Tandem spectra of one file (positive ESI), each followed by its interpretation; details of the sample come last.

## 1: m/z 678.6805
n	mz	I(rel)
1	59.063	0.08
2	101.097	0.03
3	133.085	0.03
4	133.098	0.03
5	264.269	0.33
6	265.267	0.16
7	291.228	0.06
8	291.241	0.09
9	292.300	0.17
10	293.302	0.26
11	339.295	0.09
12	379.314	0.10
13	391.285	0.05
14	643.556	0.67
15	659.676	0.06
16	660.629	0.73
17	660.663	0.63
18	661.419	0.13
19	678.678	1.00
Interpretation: Reads as inorganic or metal-containing ion. This scan alone may not settle the call. Confidence 0.78. RT 8.9 min.

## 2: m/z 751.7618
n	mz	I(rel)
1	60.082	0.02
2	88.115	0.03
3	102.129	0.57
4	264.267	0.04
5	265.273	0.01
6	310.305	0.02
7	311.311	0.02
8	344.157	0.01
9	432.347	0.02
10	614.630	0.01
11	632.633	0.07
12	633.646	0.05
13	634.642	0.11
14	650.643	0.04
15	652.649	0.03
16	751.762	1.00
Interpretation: Fragments with one fitting formula: 102.129 C6H16N+. Ranked ion formulas (unconfirmed): C48H99N2O3+ (60% of fragment height). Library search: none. RT 8.9 min.

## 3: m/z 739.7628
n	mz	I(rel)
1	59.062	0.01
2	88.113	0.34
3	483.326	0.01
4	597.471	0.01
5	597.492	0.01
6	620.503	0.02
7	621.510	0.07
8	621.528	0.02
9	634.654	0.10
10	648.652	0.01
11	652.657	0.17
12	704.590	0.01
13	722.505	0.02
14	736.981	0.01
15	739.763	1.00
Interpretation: Fragments with one fitting formula: 88.113 C5H14N+. Ranked ion formulas (unconfirmed): C47H99N2O3+ (37% of fragment height). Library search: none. RT 9.1 min.

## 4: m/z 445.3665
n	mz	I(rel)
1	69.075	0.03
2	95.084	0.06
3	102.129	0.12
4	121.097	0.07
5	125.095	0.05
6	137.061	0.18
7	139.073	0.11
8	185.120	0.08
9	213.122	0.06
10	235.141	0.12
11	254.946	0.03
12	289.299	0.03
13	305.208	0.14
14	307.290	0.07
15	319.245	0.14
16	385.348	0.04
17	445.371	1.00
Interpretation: Ion formula probably C29H49O3+. This scan alone may not settle the call. RT 9.1 min.

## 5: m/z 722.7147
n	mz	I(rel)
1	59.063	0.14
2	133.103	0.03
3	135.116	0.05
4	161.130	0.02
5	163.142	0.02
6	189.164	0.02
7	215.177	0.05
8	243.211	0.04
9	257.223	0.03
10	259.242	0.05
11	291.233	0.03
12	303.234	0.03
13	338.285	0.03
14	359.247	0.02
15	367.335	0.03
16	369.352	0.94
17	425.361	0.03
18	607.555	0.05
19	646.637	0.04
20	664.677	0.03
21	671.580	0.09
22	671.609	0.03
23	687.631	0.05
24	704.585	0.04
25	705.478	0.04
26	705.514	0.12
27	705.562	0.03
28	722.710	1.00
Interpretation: Ranked ion formulas (unconfirmed): C50H92NO+ (45% of fragment height). Assuming C50H92NO+: fragment formulas: 369.352 C27H45+, 259.242 C19H31+, 243.211 C18H27+, 135.116 C10H15+. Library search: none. RT 9.2 min.

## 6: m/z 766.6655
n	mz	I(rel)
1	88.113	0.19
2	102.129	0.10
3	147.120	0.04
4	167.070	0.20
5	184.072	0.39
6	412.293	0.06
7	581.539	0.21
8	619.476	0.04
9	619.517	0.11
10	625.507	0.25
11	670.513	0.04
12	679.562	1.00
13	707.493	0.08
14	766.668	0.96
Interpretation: Fragments with one fitting formula: 102.129 C6H16N+, 88.113 C5H14N+. Formula: undetermined. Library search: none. RT 9.2 min.

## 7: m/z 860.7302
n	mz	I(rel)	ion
1	184.072	0.07	C9H12O4+•
2	185.076	0.03
3	261.221	0.01	C18H29O+
4	277.202	0.01	C14H29O5+
5	277.220	0.02
6	547.462	0.03
7	549.478	0.07	C34H63NO4+•
8	561.444	0.14
9	563.467	0.18	C35H63O5+
10	565.482	0.08	C35H65O5+
11	573.490	0.08	C37H65O4+
12	575.491	0.02	C33H67O7+
13	575.501	0.02	C37H67O4+
14	587.448	0.04
15	587.468	0.07	C37H63O5+
16	589.463	0.08
17	589.490	0.07
18	601.519	0.33	C39H69O4+
19	615.479	0.04
20	615.498	0.05	C39H67O5+
21	686.632	0.01
22	759.570	0.08
23	787.660	0.01
24	800.418	0.05
25	800.500	0.02
26	801.542	0.02
27	843.704	0.15	C53H95O7+ (loss of NH3)
28	860.735	1.00	C53H98NO7+ (precursor)
Interpretation: Ion formula probably C53H98NO7+. Confidence 0.56. RT 9.2 min.

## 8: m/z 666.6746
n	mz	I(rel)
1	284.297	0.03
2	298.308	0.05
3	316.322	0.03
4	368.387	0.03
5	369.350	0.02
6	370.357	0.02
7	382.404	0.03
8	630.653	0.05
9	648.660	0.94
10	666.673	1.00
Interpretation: Ion formula C43H88NO3+; adduct and structure open. This scan alone may not settle the call. RT 9.2 min.

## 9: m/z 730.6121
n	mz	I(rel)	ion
1	147.115	0.03
2	161.131	0.02
3	175.146	0.03
4	184.074	0.03
5	201.172	0.02
6	219.206	0.03
7	243.209	0.05	C18H27+
8	259.252	0.03
9	327.231	0.04	C22H31O2+
10	339.288	0.03
11	367.334	0.10	C27H43+
12	369.352	1.00	C27H45+
13	407.297	0.02
14	665.407	0.04
15	670.433	0.02
16	679.419	0.02
17	695.454	0.03
18	695.464	0.06
19	695.571	0.27	C49H75O2+ (loss of H2O + NH3)
20	712.577	0.06
21	713.630	0.02
22	730.612	0.41	C49H80NO3+ (precursor)
Interpretation: Probably CE 22:6;O, C49H76O3, as [M+NH4]+. Confidence 0.82. RT 9.2 min.

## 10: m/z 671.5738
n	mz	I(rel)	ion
1	135.117	0.03
2	147.117	0.03
3	161.131	0.05
4	175.149	0.02
5	177.166	0.02
6	233.228	0.02
7	243.210	0.03
8	257.229	0.02
9	285.238	0.06
10	287.270	0.03
11	303.235	0.07
12	367.335	0.05	C27H43+
13	368.202	0.03
14	369.352	1.00	C27H45+
15	636.600	0.13
16	671.580	0.79	C47H75O2+ (precursor)
Interpretation: Probably CE 20:5, C47H74O2, as [M+H]+. Confidence 0.74. RT 9.3 min.

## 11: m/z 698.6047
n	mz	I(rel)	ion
1	135.117	0.02
2	147.118	0.04
3	161.133	0.03
4	175.150	0.03
5	205.199	0.02
6	229.189	0.03
7	243.213	0.03
8	287.276	0.05
9	367.328	0.03
10	367.341	0.05
11	369.352	1.00	C27H45+
12	370.358	0.16
13	371.354	0.09
14	413.373	0.02
15	425.362	0.02
16	481.418	0.03
17	495.443	0.02
18	537.473	0.03
19	647.579	0.05
20	647.604	0.03
Interpretation: Likely formula C45H76O4 ([M+NH4]+, ion C45H80NO4+). Class: Steroids and steroid derivatives. Confidence 0.92. RT 9.3 min.

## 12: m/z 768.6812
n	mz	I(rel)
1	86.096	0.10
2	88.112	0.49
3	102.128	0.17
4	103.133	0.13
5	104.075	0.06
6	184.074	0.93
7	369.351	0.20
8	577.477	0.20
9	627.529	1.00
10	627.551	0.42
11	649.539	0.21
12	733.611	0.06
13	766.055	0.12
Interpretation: Fragments with one fitting formula: 102.128 C6H16N+, 88.112 C5H14N+, 86.096 C5H12N+. Formula: undetermined. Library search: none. RT 9.3 min.

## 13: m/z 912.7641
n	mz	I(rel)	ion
1	203.176	0.01
2	219.176	0.01
3	277.216	0.04	C18H29O2+
4	285.231	0.01
5	327.250	0.01
6	351.258	0.01
7	575.489	0.01
8	575.509	0.02
9	577.513	0.01
10	589.476	0.02
11	589.498	0.02
12	591.497	0.17	C37H67O5+
13	597.462	0.01
14	597.492	0.02	C39H65O4+
15	599.500	0.04	C39H67O4+
16	601.517	0.13	C39H69O4+
17	603.538	0.01
18	613.480	0.19	C39H65O5+
19	615.494	0.16	C39H67O5+
20	617.491	0.02
21	621.490	0.02
22	625.519	0.10	C41H69O4+
23	639.489	0.02
24	811.594	0.02
25	877.732	0.07	C57H97O6+ (loss of H2O + NH3)
26	894.751	0.01
27	895.735	0.39	C57H99O7+ (loss of NH3)
28	912.758	1.00	C57H102NO7+ (precursor)
Interpretation: Ion formula probably C57H102NO7+. RT 9.3 min.

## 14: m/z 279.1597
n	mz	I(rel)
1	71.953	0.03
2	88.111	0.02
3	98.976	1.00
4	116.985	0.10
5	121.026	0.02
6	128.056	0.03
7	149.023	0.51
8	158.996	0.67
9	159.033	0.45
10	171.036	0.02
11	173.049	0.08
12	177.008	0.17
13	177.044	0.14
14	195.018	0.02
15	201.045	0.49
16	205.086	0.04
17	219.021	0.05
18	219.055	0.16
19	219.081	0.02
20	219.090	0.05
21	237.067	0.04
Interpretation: Reads as calcium adduct ion (CaC10H27N2O4+). Confidence 0.73. RT 9.3 min.

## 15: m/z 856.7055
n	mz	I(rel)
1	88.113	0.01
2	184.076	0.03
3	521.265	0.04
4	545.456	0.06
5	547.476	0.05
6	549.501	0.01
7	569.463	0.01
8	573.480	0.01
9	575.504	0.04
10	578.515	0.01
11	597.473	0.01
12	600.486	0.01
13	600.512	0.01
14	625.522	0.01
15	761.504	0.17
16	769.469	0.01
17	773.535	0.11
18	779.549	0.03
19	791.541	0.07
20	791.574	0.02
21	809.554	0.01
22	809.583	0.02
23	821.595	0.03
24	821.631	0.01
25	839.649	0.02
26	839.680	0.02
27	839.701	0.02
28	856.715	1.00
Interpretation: Neutral losses: NH3 to 839.680. Fragments with one fitting formula: 88.113 C5H14N+. Formula: undetermined. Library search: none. RT 9.3 min.

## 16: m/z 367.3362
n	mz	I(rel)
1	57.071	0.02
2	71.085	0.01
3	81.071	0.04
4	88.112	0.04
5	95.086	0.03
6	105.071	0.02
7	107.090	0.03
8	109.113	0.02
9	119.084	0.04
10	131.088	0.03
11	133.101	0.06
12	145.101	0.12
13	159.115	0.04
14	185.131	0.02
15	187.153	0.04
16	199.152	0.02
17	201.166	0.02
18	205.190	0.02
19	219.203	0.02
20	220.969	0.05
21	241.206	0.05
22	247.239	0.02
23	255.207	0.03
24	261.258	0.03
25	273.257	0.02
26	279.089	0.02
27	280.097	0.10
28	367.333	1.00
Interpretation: Fragments with one fitting formula: 145.101 C11H13+, 133.101 C10H13+, 95.086 C7H11+, 88.112 C5H14N+, 71.085 C5H11+. Formula: undetermined. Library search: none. RT 9.4 min.

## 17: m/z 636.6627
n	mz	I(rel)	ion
1	268.300	0.25	C18H38N+
2	286.311	0.04	C18H40NO+
3	296.329	0.01
4	368.390	0.07	C24H50NO+
5	601.525	0.01
6	618.653	0.29	C42H84NO+ (loss of H2O)
7	619.636	0.01	C42H83O2+ (loss of NH3)
8	636.664	1.00	C42H86NO2+ (precursor)
Interpretation: Tentatively N-[(2S,3R)-3-hydroxyoctadecan-2-yl]tetracosanamide, CCCCCCCCCCCCCCCCCCCCCCCC(=O)NC(C)C(O)CCCCCCCCCCCCCCC or a related isomer (C42H85NO2, [M+H]+). Confidence 0.53. RT 9.4 min.
Candidates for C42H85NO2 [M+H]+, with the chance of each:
N-[(2S,3R)-3-hydroxyoctadecan-2-yl]tetracosanamide, CCCCCCCCCCCCCCCCCCCCCCCC(=O)NC(C)C(O)CCCCCCCCCCCCCCC: 0.53
N-(1-hydroxyoctadecan-2-yl)tetracosanamide, CCCCCCCCCCCCCCCCCCCCCCCC(=O)NC(CO)CCCCCCCCCCCCCCCC: 0.05
something else: 0.42

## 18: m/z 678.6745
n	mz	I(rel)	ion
1	252.264	0.03
2	264.268	0.37	C18H34N+
3	282.271	0.02
4	282.286	0.03
5	292.301	0.11	C20H38N+
6	310.315	0.03
7	328.312	0.02
8	369.350	0.04
9	642.632	0.04
10	642.653	0.09	C44H84NO+ (loss of 2 H2O)
11	660.662	1.00	C44H86NO2+ (loss of H2O)
12	678.672	0.22	C44H88NO3+ (precursor)
Interpretation: A weak lead: Cer 44:1;O2, C44H87NO3, [M+H]+. Confidence 0.66. RT 9.4 min.

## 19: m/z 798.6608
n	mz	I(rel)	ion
1	71.087	0.02
2	113.135	0.03
3	149.023	0.23	C8H5O3+
4	161.132	0.03
5	167.033	0.06	C8H7O4+
6	184.075	0.04	C12H10NO+
7	261.149	0.05	C16H21O3+
8	279.162	0.08
9	391.284	1.00	C24H39O4+
10	408.301	0.04
11	501.388	0.07
12	525.389	0.06
13	575.500	0.34	C37H67O4+
14	622.529	0.05
15	780.552	0.06
16	798.656	0.49	C50H88NO6+ (precursor)
Interpretation: Ion formula probably C50H88NO6+. RT 9.4 min.

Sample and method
Source: Homo sapiens
Study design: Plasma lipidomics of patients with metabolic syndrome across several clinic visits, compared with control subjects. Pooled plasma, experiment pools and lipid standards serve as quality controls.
This injection: clinical group: metabolic syndrome; material: plasma; time: visit 1
Dataset: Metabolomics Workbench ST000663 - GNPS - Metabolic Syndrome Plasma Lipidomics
